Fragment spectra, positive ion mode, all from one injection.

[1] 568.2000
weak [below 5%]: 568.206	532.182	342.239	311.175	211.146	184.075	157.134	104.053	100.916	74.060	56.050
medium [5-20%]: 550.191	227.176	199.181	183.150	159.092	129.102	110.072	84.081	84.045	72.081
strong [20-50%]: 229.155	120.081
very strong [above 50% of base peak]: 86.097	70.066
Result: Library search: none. Candidate ion formulas, none certain: C21H34N3O15+ (97% of fragment height). Losses from the precursor: H2O to 550.191. Low-mass fragments fit 159.092 C10H11N2+, 120.081 C8H10N+, 110.072 C5H8N3+, 86.097 C5H12N+, 84.081 C5H10N+, 84.045 C4H6NO+, 72.081 C4H10N+, 70.066 C4H8N+. Possible markers: 120.081 (phenylalanine immonium), 110.072 (histidine immonium), 70.066 (proline immonium). tR 237 s.

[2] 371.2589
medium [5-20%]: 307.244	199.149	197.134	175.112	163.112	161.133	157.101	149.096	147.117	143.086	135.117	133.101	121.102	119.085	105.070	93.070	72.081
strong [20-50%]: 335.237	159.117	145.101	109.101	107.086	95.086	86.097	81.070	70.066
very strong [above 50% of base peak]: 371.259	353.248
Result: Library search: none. No confident formula. Losses from the precursor: H2O to 353.248, 2 H2O to 335.237, CH2O2 + H2O to 307.244. Low-mass fragments fit 161.133 C12H17+, 159.117 C12H15+, 157.101 C12H13+, 149.096 C10H13O+, 147.117 C11H15+, 145.101 C11H13+, 143.086 C11H11+, 135.117 C10H15+, 133.101 C10H13+, 121.102 C9H13+, 119.085 C9H11+, 109.101 C8H13+, 107.086 C8H11+, 105.070 C8H9+, 95.086 C7H11+, 93.070 C7H9+, 86.097 C5H12N+, 81.070 C6H9+, 72.081 C4H10N+, 70.066 C4H8N+. Possible markers: 86.097 (leucine or isoleucine immonium), 70.066 (proline immonium). tR 237 s.

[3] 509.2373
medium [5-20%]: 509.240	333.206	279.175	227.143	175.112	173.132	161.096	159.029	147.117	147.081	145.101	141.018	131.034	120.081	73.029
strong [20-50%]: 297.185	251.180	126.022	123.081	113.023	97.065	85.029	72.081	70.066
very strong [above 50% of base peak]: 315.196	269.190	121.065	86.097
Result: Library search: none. No confident formula. Losses from the precursor: C6H8O6 to 333.206. Low-mass fragments fit 173.132 C13H17+, 147.117 C11H15+, 145.101 C11H13+, 123.081 C8H11O+, 121.065 C8H9O+, 120.081 C8H10N+, 113.023 C5H5O3+, 97.065 C6H9O+, 86.097 C5H12N+, 85.029 C4H5O2+, 73.029 C3H5O2+, 72.081 C4H10N+, 70.066 C4H8N+. Possible markers: 86.097 (leucine or isoleucine immonium), 70.066 (proline immonium). tR 237 s.

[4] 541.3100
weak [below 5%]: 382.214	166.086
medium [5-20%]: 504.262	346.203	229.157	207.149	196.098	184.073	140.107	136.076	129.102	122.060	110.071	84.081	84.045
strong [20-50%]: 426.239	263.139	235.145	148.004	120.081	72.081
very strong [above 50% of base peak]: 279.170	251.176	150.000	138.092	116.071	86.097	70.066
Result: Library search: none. No confident formula. Low-mass fragments fit 140.107 C8H14NO+, 138.092 C8H12NO+, 122.060 C7H8NO+, 120.081 C8H10N+, 116.071 C5H10NO2+, 110.071 C5H8N3+, 86.097 C5H12N+, 84.081 C5H10N+, 84.045 C4H6NO+, 72.081 C4H10N+, 70.066 C4H8N+. Possible markers: 120.081 (phenylalanine immonium), 70.066 (proline immonium). tR 238 s.

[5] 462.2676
medium [5-20%]: 227.179	223.149 [C17H19+]	213.164 [C16H21+]	211.148 [C16H19+]	199.148 [C15H19+]	185.133 [C14H17+]	183.117 [C14H15+]	173.133 [C13H17+]	171.117 [C13H15+]	161.133 [C12H17+]	157.101 [C12H13+]	147.117 [C11H15+]	145.101 [C11H13+]	133.101 [C10H13+]	121.101 [C9H13+]	119.086 [C9H11+]	107.086 [C8H11+]	105.070 [C8H9+]	95.086 [C7H11+]	81.070 [C6H9+]
strong [20-50%]: 462.268 [C26H40NO4S+ precursor]	337.253 [C24H33O+]	319.242 [C24H31+]	227.143 [C16H19O+]	209.133 [C16H17+]	208.064 [C7H14NO4S+]	159.117 [C12H15+]
very strong [above 50% of base peak]: 126.022 [C2H8NO3S+]
Result: Best ion formula, uncertain: C26H40NO4S+. Confidence 0.64. tR 240 s.

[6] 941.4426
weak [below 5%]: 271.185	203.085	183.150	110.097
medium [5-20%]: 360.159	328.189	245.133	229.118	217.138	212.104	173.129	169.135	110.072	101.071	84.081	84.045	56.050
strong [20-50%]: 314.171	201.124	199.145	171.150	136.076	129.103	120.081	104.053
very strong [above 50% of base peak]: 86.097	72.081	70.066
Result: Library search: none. No confident formula. Low-mass fragments fit 173.129 C8H17N2O2+, 171.150 C9H19N2O+, 169.135 C9H17N2O+, 136.076 C8H10NO+, 120.081 C8H10N+, 101.071 C4H9N2O+, 86.097 C5H12N+, 84.081 C5H10N+, 84.045 C4H6NO+, 72.081 C4H10N+, 70.066 C4H8N+, 56.050 C3H6N+. Possible markers: 136.076 (tyrosine immonium), 120.081 (phenylalanine immonium), 86.097 (leucine or isoleucine immonium). tR 240 s.

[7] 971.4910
weak [below 5%]: 245.129 [C14H17N2O2+]
medium [5-20%]: 562.285	263.103	261.123 [C14H17N2O3+]	247.144 [C14H19N2O2+]	235.108 [C12H15N2O3+]	233.129 [C13H17N2O2+]	211.144 [C11H19N2O2+]	72.081 [C4H10N+]
strong [20-50%]: 326.171 [C15H24N3O5+]	219.150 [C13H19N2O+]	136.076 [C8H10NO+]	120.081 [C8H10N+]	86.097 [C5H12N+]
very strong [above 50% of base peak]: 183.149 [C10H19N2O+]	70.066 [C4H8N+]
Result: C50H67N8O12+; most likely C50H66N8O12 as [M+H]+. No structure assigned. Confidence 0.82. tR 240 s.

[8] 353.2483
medium [5-20%]: 228.147	209.133 [C16H17+]	200.151	199.148 [C15H19+]	196.126	183.117 [C14H15+]	173.133 [C13H17+]	171.117 [C13H15+]	162.055	159.117 [C12H15+]	147.117 [C11H15+]	145.102 [C11H13+]	133.101 [C10H13+]	105.070 [C8H9+]	95.086 [C7H11+]	93.070 [C7H9+]	81.070 [C6H9+]
strong [20-50%]: 335.236 [C24H31O+]	229.159 [C16H21O+]	227.143 [C16H19O+]	187.148 [C14H19+]	185.133 [C14H17+]	169.101 [C13H13+]	157.101 [C12H13+]	119.086 [C9H11+]
very strong [above 50% of base peak]: 353.248 [C24H33O2+ precursor]	211.148 [C16H19+]	126.022
Result: Best ion formula, uncertain: C24H33O2+. Confidence 0.71. tR 240 s.

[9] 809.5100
weak [below 5%]: 581.363	265.154 [C14H21N2O3+]
medium [5-20%]: 526.323 [C25H44N5O7+]	468.281	284.198 [C14H26N3O3+]	280.166 [C14H22N3O3+]	268.166 [C13H22N3O3+]	239.176 [C13H23N2O2+]	228.171 [C11H22N3O2+]	207.065 [C11H11O4+]	201.124 [C9H17N2O3+]	185.092 [C8H13N2O3+]	177.054 [C10H9O3+]	171.113 [C8H15N2O2+]	157.097 [C7H13N2O2+]	143.118 [C7H15N2O+]
strong [20-50%]: 316.187	298.176 [C14H24N3O4+]	211.144 [C11H19N2O2+]	183.149 [C10H19N2O+]
very strong [above 50% of base peak]: 229.155 [C11H21N2O3+]	86.097 [C5H12N+]	70.066 [C4H8N+]
Result: Tentatively CCC(C)C(NC(=O)C(N)CO)C(=O)NC(C(=O)N1CCCC1C(=O)NCC(=O)NC(CC(C)C)C(=O)N1CCCC1C(=O)NC(CC(C)C)C(=O)O)C(C)CC or a related isomer (C39H68N8O10, [M+H]+). Confidence 0.51. tR 241 s.

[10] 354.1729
weak [below 5%]: 227.144	209.133	201.164	200.152	199.149	186.136	173.133	133.101	95.085	85.065
medium [5-20%]: 354.174	337.251	228.147	212.152	208.064	196.125	185.133	183.117	159.117	157.101	145.102	119.086	105.070
strong [20-50%]: 229.159	187.148	169.101
very strong [above 50% of base peak]: 211.148	126.022
Result: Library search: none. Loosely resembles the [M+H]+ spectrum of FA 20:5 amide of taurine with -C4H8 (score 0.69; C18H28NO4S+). Candidate ion formulas, none certain: C18H28NO4S+ (90% of fragment height). Low-mass fragments fit 169.101 C13H13+, 159.117 C12H15+, 157.101 C12H13+, 145.102 C11H13+, 119.086 C9H11+, 105.070 C8H9+. tR 242 s.

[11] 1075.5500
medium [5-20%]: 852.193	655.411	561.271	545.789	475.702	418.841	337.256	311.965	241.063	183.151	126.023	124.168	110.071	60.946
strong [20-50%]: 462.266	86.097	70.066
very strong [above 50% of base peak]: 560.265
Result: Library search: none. No confident formula. Low-mass fragments fit 110.071 C5H8N3+, 86.097 C5H12N+, 70.066 C4H8N+. Possible markers: 86.097 (leucine or isoleucine immonium), 70.066 (proline immonium). tR 242 s.

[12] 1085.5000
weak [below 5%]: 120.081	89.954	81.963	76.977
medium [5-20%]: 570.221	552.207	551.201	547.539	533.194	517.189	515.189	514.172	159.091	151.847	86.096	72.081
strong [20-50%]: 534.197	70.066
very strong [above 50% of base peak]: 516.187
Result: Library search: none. No confident formula. Low-mass fragments fit 159.091 C10H11N2+, 86.096 C5H12N+, 72.081 C4H10N+, 70.066 C4H8N+. Possible markers: 70.066 (proline immonium). tR 243 s.

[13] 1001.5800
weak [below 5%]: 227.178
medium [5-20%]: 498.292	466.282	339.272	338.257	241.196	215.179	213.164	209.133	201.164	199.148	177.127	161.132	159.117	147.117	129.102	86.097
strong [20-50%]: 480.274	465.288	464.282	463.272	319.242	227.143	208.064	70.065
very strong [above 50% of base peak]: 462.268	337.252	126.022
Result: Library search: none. No confident formula. Low-mass fragments fit 161.132 C12H17+, 159.117 C12H15+, 147.117 C11H15+, 86.097 C5H12N+, 70.065 C4H8N+. Possible markers: 86.097 (leucine or isoleucine immonium), 70.065 (proline immonium). tR 243 s.

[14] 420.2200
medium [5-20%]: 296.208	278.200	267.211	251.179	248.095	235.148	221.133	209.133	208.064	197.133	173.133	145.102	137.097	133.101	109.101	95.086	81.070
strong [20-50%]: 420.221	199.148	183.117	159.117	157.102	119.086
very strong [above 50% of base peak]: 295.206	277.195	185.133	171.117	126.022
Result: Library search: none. Candidate ion formulas, none certain: C23H34NO4S+ (97% of fragment height); C26H31ClN3+ (97% of fragment height). If right, neutral C23H33NO4S, [M+H]+. Under C23H34NO4S+: fragments: 295.206 C21H27O+, 277.195 C21H25+, 267.211 C20H27+, 251.179 C19H23+, 248.095 C10H18NO4S+, 235.148 C18H19+, 221.133 C17H17+, 209.133 C16H17+, 208.064 C7H14NO4S+, 199.148 C15H19+, 197.133 C15H17+, 185.133 C14H17+, 183.117 C14H15+, 173.133 C13H17+, 171.117 C13H15+, 159.117 C12H15+, 157.102 C12H13+, 145.102 C11H13+, 137.097 C9H13O+, 133.101 C10H13+, 126.022 C2H8NO3S+, 119.086 C9H11+, 109.101 C8H13+, 95.086 C7H11+, 81.070 C6H9+. tR 243 s.

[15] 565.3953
weak [below 5%]: 465.264	459.095	431.182	337.255	227.112	201.124 [C9H17N2O3+]	127.996	116.071 [C5H10NO2+]	113.072 [C5H9N2O+]	72.081 [C4H10N+]	71.976	60.056
medium [5-20%]: 175.120 [C6H15N4O2+]	158.093 [C6H12N3O2+]	112.087 [C5H10N3+]	86.097 [C5H12N+]	70.065 [C4H8N+]
very strong [above 50% of base peak]: 565.397 [C30H53N4O6+ precursor]
Result: Tentatively Arg-CA, CC(CCC(=O)NC(CCCNC(=N)N)C(=O)O)C1CCC2C3C(O)CC4CC(O)CCC4(C)C3CC(O)C12C or a related isomer (C30H52N4O6, [M+H]+). Class: Steroids and steroid derivatives. Confidence 0.62. tR 246 s.

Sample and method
Sample origin: Mus musculus
Mass spectrometer: Q Exactive
This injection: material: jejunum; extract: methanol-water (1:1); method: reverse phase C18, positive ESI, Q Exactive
Title: ABX 3D Mouse Plates 1-16
Keywords: 3DMouse
